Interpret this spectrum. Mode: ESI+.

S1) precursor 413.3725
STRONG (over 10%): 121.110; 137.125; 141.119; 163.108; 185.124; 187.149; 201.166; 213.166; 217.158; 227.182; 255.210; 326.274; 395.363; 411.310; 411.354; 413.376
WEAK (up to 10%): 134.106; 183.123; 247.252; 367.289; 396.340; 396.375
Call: Ion formula probably C29H49O+. A better scan would help confirm this. Observed at 437 s.

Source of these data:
Source given for the study: environmental samples
Acquired on: maXis
Study design: Soil swabs were collected near human cadavers placed outdoors at three facilities across four seasons to follow metabolite changes during decomposition. Blank swabs and solvent blanks were included.
Setting: temperate forest facility
Method: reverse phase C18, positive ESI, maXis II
Material: soil swab near human cadaver
Treatment: cadaver decomposition
Title: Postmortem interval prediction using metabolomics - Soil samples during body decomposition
